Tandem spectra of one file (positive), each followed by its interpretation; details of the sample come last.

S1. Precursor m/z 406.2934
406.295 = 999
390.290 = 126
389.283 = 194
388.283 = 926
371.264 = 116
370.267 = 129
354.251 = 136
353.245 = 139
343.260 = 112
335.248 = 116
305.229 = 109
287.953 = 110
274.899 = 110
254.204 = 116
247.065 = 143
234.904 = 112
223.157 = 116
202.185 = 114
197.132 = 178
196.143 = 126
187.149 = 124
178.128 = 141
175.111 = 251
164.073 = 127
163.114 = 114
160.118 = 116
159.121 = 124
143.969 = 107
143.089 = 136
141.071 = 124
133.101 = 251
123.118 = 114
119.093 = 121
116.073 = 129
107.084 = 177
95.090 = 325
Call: Best ion formula, uncertain: C24H40NO4+. tR 4.4 min.

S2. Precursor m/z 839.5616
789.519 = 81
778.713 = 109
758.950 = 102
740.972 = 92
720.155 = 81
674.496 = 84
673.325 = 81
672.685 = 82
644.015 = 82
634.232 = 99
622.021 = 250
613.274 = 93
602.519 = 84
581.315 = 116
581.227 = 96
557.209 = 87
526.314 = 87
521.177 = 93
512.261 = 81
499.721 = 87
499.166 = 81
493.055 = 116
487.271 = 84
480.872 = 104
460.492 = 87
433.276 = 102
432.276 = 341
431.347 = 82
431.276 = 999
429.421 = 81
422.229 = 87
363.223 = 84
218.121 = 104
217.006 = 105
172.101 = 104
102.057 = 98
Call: Best ion formula, uncertain: C48H80NaO10+. Estimated probability 0.79. tR 5.2 min.
Peak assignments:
- m/z 431.347 C26H48NaO3+

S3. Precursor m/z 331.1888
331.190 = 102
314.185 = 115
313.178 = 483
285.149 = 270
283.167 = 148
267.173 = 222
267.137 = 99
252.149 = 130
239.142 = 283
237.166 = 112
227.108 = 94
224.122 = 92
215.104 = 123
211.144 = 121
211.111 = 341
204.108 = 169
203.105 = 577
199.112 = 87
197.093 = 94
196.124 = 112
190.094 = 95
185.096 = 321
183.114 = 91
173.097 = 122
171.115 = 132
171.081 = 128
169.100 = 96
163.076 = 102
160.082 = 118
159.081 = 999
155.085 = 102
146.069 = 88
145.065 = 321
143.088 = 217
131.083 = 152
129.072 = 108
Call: Likely 15-Hydroxy-7-oxodehydroabietic acid, CC(C)(O)c1ccc2c(c1)C(=O)CC1C(C)(C(=O)O)CCCC21C or a close isomer (C20H26O4, [M+H]+). Class: Prenol lipids. Estimated probability 0.73. tR 5.1 min.
Peak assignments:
- m/z 331.190 precursor
- m/z 313.178 C20H25O3+ loss of H2O
- m/z 285.149 C18H21O3+ loss of C2H6O
- m/z 283.167 C19H23O2+ loss of CH4O2
- m/z 267.173 C19H23O+ loss of CH2O2 + H2O
- m/z 267.137 C18H19O2+ loss of C2H8O2
- m/z 239.142 C17H19O+ loss of C3H8O3
- m/z 227.108 C15H15O2+ loss of C5H12O2
- m/z 211.111 C15H15O+ loss of C5H12O3
- m/z 203.105 C13H15O2+ loss of C7H12O2
- m/z 199.112 C14H15O+ loss of C6H12O3
- m/z 185.096 C13H13O+ loss of C7H14O3
- m/z 173.097 C12H13O+ loss of C8H14O3
- m/z 171.081 C12H11O+ loss of C8H16O3
- m/z 163.076 C10H11O2+ loss of C10H16O2
- m/z 159.081 C11H11O+ loss of C9H16O3
- m/z 155.085 C12H11+ loss of C8H16O4
- m/z 145.065 C10H9O+ loss of C10H18O3
Ranked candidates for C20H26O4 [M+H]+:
- 15-Hydroxy-7-oxodehydroabietic acid, CC(C)(O)c1ccc2c(c1)C(=O)CC1C(C)(C(=O)O)CCCC21C 45%
- CC(CO)c1ccc2c(c1)C(=O)CC1C(C)(C(=O)O)CCCC21C (in silico) 3%
- not listed 52%

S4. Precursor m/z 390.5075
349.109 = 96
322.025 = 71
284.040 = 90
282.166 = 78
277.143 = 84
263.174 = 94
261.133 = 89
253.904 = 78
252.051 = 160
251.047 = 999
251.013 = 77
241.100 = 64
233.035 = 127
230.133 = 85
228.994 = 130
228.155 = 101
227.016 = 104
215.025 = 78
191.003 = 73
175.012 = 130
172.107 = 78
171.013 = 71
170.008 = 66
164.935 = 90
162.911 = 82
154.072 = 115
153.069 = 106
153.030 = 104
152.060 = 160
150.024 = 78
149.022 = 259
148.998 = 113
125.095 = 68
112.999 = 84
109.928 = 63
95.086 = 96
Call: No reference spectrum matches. No confident formula. By mass alone: 170.008 C6H4NO5+, 95.086 C7H11+. tR 8.5 min.

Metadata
Organisms in the study include: Homo sapiens, Rattus norvegicus
MS platform: maXis
Preparation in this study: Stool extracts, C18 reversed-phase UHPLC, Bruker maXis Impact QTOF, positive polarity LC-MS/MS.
Material: stool
Method: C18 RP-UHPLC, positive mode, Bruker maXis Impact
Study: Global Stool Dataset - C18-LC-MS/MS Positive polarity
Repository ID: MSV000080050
